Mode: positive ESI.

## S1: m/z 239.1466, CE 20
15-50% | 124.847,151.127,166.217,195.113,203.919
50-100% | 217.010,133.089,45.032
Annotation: Ion formula C10H23O6+; adduct and structure open. A better scan would help confirm this. Much of the strong signal is not assigned to this ion. The spectrum may be mixed. tR 1798 s.

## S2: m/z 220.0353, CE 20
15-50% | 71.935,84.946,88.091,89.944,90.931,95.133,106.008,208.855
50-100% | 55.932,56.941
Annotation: Likely inorganic or metal-containing ion. (p = 0.65). tR 1800 s.

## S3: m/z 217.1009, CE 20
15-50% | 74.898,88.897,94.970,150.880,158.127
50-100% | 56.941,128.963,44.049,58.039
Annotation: Likely inorganic or metal-containing ion. A better scan would help confirm this. (p = 0.78). tR 1800 s.

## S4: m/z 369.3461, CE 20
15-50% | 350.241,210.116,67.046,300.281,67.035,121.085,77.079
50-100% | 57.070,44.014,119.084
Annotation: Fragments with one fitting formula: 57.070 C4H9+. Tentative formulas, best first: C22H45N2O2+ (46% of fragment height). tR 1799 s.

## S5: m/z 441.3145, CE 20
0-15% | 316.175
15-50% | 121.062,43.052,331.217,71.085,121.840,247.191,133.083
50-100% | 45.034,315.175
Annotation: Fragments with one fitting formula: 71.085 C5H11+, 45.034 C2H5O+, 43.052 C3H7+. tR 1801 s.

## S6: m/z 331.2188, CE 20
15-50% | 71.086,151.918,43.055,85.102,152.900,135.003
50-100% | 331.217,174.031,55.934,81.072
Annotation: Fragments with one fitting formula: 85.102 C6H13+, 71.086 C5H11+, 43.055 C3H7+. tR 1801 s.

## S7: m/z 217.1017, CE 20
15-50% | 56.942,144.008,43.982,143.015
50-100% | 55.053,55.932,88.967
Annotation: Likely inorganic or metal-containing ion. A better scan would help confirm this. (p = 0.78). tR 1799 s.

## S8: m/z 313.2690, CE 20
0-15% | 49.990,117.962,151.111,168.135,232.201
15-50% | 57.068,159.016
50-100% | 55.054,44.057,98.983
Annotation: Ion formula C19H37O3+; adduct and structure open. A better scan would help confirm this. Much of the strong signal is not assigned to this ion. tR 1798 s.

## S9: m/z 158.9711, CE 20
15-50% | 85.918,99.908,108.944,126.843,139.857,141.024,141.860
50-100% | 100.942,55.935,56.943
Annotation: Likely inorganic or metal-containing ion. (p = 0.65). tR 1802 s.

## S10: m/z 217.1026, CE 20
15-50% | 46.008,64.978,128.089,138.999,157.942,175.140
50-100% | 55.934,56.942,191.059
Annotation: Likely inorganic or metal-containing ion. A better scan would help confirm this. (p = 0.78). tR 1800 s.

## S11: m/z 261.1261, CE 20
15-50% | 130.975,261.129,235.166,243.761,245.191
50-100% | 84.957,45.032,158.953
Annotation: Ion formula C10H22NaO6+; adduct and structure open. This ion alone may not settle the call. Much of the strong signal is not assigned to this ion. tR 1802 s.

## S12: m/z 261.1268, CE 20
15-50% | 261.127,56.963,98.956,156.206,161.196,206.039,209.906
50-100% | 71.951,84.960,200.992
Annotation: Best ion formula, uncertain: C10H22NaO6+. This ion alone may not settle the call. Much of the strong signal is not assigned to this ion. tR 1801 s.

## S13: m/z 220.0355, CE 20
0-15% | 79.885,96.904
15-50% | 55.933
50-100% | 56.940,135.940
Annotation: Likely inorganic or metal-containing ion. (p = 0.65). tR 1802 s.

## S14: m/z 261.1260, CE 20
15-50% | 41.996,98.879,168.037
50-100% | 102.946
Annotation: Best ion formula, uncertain: C10H22NaO6+. This ion alone may not settle the call. Much of the strong signal is not assigned to this ion. tR 1799 s.

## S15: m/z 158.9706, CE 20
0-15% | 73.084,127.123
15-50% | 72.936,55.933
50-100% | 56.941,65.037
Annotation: Likely inorganic or metal-containing ion. A better scan would help confirm this. (p = 0.75). tR 1798 s.

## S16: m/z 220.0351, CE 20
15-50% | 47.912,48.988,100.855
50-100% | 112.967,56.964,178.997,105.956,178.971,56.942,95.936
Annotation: Likely inorganic or metal-containing ion. (p = 0.65). tR 1801 s.

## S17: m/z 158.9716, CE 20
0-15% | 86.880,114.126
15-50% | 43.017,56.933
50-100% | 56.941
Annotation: Likely inorganic or metal-containing ion. (p = 0.65). tR 1802 s.

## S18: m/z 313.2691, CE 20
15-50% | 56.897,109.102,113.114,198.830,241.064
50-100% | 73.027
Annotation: Ion formula C19H37O3+; adduct and structure open. A better scan would help confirm this. (p = 0.94). tR 1798 s.
Annotated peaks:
109.102 = C8H13+
73.027 = C3H5O2+

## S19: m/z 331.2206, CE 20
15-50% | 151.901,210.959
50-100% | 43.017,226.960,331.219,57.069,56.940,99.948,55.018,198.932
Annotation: Fragments with one fitting formula: 57.069 C4H9+, 55.018 C3H3O+, 43.017 C2H3O+. tR 1800 s.

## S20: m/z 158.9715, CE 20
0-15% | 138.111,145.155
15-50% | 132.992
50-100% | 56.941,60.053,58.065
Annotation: Likely inorganic or metal-containing ion. A better scan would help confirm this. (p = 0.77). tR 1800 s.

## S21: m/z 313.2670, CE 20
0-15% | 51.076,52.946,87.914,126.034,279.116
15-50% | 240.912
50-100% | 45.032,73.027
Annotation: Fragments with one fitting formula: 73.027 C3H5O2+, 45.032 C2H5O+. tR 1800 s.

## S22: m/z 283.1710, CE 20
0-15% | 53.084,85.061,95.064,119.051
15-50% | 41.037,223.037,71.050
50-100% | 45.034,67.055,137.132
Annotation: Tentative formulas, best first: C16H27O2S+ (62% of fragment height). Top candidate: [M+H]+ of C16H26O2S. Assuming C16H27O2S+: fragments: 137.132 C10H17+, 119.051 C5H11OS+, 71.050 C4H7O+, 67.055 C5H7+, 45.034 C2H5O+, 41.037 C3H5+. tR 1801 s.

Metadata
Organism or sample type: Homo sapiens
MS platform: Bruker TIMS tof MS
Material: urine
Extract: untreated raw urine
Sample metadata: factor: Metabolite peak Area; sample source: Urine
Dataset: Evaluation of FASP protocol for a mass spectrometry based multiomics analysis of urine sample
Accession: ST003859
